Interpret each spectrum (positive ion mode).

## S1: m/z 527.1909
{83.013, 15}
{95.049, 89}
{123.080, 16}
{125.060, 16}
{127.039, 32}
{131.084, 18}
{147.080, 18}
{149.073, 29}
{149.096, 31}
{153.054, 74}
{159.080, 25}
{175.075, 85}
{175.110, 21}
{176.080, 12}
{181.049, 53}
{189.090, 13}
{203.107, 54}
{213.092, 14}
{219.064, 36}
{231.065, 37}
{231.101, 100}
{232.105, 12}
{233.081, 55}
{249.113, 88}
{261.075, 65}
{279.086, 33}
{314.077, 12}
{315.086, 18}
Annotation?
Low-mass fragments fit 83.013 C4H3O2+. Candidate ion formulas, none certain: C28H31O10+ (score 0.49, explains 93%). RT 211 s.

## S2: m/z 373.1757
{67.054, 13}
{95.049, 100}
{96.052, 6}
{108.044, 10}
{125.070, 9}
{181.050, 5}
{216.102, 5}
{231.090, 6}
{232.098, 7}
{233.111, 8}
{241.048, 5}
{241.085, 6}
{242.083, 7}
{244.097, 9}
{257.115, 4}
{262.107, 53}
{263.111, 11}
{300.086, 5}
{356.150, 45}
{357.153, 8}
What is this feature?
Best ion formula, uncertain: C20H25N2O5+. This ion alone may not settle the call. RT 217 s.
Assigned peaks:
- m/z 356.150 C20H22NO5+ (NH3 lost)
- m/z 300.086 C16H14NO5+ (C4H11N lost)
- m/z 262.107 C14H16NO4+ (C6H9NO lost)
- m/z 257.115 C16H17O3+ (C4H8N2O2 lost)
- m/z 244.097 C14H14NO3+ (C6H11NO2 lost)
- m/z 241.085 C15H13O3+ (C5H12N2O2 lost)
- m/z 241.048 C14H9O4+ (C6H16N2O lost)
- m/z 233.111 C9H17N2O5+ (C11H8 lost)
- m/z 232.098 C13H14NO3+ (C7H11NO2 lost)
- m/z 216.102 C13H14NO2+ (C7H11NO3 lost)
- m/z 181.050 C9H9O4+ (C11H16N2O lost)
- m/z 125.070 C6H9N2O+
- m/z 108.044 C6H6NO+
- m/z 95.049 C6H7O+
- m/z 67.054 C5H7+

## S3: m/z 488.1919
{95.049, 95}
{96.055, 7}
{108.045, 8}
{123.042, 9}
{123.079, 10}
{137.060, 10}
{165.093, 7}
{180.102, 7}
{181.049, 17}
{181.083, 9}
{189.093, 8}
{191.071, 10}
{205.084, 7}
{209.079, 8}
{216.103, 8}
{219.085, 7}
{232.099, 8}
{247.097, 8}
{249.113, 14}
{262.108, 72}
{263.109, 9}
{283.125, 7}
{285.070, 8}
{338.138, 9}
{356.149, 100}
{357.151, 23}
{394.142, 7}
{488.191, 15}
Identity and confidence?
Best ion formula, uncertain: C25H30NO9+. This ion alone may not settle the call. RT 208 s.
Assigned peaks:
- m/z 488.191 precursor
- m/z 356.149 C20H22NO5+ (C5H8O4 lost)
- m/z 338.138 C20H20NO4+ (C5H10O5 lost)
- m/z 262.108 C14H16NO4+
- m/z 249.113 C17H15NO+•
- m/z 247.097 C14H15O4+
- m/z 219.085 C9H15O6+
- m/z 209.079 C11H13O4+
- m/z 205.084 C12H13O3+
- m/z 181.049 C9H9O4+
- m/z 180.102 C10H14NO2+
- m/z 108.045 C6H6NO+
- m/z 95.049 C6H7O+

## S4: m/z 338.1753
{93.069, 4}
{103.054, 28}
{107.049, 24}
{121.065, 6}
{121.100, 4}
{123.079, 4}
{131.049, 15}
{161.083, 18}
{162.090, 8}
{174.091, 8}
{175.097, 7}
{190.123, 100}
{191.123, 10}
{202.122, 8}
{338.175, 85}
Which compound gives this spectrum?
C21H24NO3+; most likely C21H23NO3 as [M+H]+. No structure assigned. RT 223 s.
Assigned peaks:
- m/z 338.175 precursor
- m/z 202.122 C13H16NO+ (C8H8O2 lost)
- m/z 190.123 C12H16NO+ (C9H8O2 lost)
- m/z 174.091 C11H12NO+ (C10H12O2 lost)
- m/z 162.090 C10H12NO+ (C11H12O2 lost)
- m/z 161.083 C10H11NO+•
- m/z 131.049 C9H7O+
- m/z 121.100 C9H13+
- m/z 121.065 C8H9O+
- m/z 107.049 C7H7O+
- m/z 103.054 C8H7+
- m/z 93.069 C7H9+
Ranked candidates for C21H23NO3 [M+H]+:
- (2-morpholin-4-yl-1-phenylethyl) (E)-3-phenylprop-2-enoate, O=C(C=Cc1ccccc1)OC(CN1CCOCC1)c1ccccc1 (31%)
- not listed (69%)

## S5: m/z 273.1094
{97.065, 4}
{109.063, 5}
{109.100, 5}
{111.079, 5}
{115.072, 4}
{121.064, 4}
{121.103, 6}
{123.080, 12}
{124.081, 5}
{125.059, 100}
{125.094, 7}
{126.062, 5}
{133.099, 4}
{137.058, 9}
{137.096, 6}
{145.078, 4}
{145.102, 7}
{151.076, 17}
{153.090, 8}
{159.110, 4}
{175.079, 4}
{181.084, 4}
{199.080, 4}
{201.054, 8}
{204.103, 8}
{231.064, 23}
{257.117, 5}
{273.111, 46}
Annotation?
Best ion formula, uncertain: C14H18NaO4+. RT 213 s.
Assigned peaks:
- m/z 273.111 precursor
- m/z 153.090 C9H13O2+ (C5H5NaO2 lost)
- m/z 137.096 C9H13O+ (C5H5NaO3 lost)
- m/z 125.094 C6H14NaO+ (C8H4O3 lost)
- m/z 125.059 C7H9O2+ (C7H9NaO2 lost)
- m/z 121.064 C8H9O+ (C6H9NaO3 lost)
- m/z 111.079 C7H11O+ (C7H7NaO3 lost)
- m/z 109.100 C8H13+ (C6H5NaO4 lost)
- m/z 109.063 C5H10NaO+ (C9H8O3 lost)
- m/z 97.065 C6H9O+ (C8H9NaO3 lost)
Ranked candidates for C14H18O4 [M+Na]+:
- Cinoxate, CCOCCOC(=O)C=Cc1ccc(OC)cc1 (26%)
- not listed (74%)

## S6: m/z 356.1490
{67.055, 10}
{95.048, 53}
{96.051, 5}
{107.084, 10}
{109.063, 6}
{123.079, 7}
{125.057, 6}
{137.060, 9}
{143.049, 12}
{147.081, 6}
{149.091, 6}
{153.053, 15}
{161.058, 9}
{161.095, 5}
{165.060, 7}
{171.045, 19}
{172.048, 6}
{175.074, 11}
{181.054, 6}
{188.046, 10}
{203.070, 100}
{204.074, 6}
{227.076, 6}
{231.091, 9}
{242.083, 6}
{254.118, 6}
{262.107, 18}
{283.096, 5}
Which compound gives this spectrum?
C20H22NO5+; most likely C20H21NO5 as [M+H]+. No structure assigned. RT 217 s.
Assigned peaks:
- m/z 283.096 C17H15O4+ (C3H7NO lost)
- m/z 262.107 C14H16NO4+ (C6H6O lost)
- m/z 254.118 C16H16NO2+ (C4H6O3 lost)
- m/z 203.070 C12H11O3+ (C8H11NO2 lost)
- m/z 188.046 C11H8O3+•
- m/z 175.074 C11H11O2+ (C9H11NO3 lost)
- m/z 161.095 C11H13O+ (C9H9NO4 lost)
- m/z 153.053 C8H9O3+
- m/z 147.081 C10H11O+
- m/z 143.049 C10H7O+
- m/z 107.084 C8H11+
- m/z 95.048 C6H7O+
- m/z 67.055 C5H7+

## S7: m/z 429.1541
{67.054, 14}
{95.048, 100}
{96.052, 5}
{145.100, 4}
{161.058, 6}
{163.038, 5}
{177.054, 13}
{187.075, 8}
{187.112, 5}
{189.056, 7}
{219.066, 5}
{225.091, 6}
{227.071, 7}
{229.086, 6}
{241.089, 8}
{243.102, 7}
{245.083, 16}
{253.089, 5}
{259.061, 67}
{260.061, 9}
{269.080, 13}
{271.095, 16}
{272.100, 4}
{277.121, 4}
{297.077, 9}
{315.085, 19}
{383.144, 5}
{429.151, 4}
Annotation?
Best ion formula, uncertain: C23H25O8+. RT 225 s.
Assigned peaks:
- m/z 429.151 precursor
- m/z 315.085 C17H15O6+ (C6H10O2 lost)
- m/z 277.121 C19H17O2+ (C4H8O6 lost)
- m/z 271.095 C16H15O4+ (C7H10O4 lost)
- m/z 269.080 C16H13O4+ (C7H12O4 lost)
- m/z 259.061 C14H11O5+ (C9H14O3 lost)
- m/z 243.102 C15H15O3+ (C8H10O5 lost)
- m/z 229.086 C14H13O3+
- m/z 227.071 C14H11O3+
- m/z 225.091 C15H13O2+
- m/z 187.112 C13H15O+
- m/z 187.075 C12H11O2+
- m/z 177.054 C10H9O3+
- m/z 163.038 C9H7O3+
- m/z 161.058 C10H9O2+
- m/z 145.100 C11H13+
- m/z 95.048 C6H7O+
- m/z 67.054 C5H7+

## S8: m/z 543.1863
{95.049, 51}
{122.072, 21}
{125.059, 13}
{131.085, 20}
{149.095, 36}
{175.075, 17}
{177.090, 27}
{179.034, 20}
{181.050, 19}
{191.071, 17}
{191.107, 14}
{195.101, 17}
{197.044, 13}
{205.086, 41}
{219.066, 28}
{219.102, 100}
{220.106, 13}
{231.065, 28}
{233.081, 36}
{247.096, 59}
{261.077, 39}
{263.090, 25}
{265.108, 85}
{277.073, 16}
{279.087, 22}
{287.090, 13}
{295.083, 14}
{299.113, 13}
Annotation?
Low-mass fragments fit 131.085 C10H11+. Candidate ion formulas, none certain: C28H31O11+ (score 0.42, explains 96%). RT 221 s.

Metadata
Source: Paraphoma fimeti
MS platform: impact HD
Preparation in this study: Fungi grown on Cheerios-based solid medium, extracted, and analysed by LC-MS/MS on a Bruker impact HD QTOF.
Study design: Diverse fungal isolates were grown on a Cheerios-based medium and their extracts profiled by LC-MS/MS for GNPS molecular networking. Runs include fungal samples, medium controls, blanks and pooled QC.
Medium: Cheerios-based medium
Material: fungal culture extract
Project: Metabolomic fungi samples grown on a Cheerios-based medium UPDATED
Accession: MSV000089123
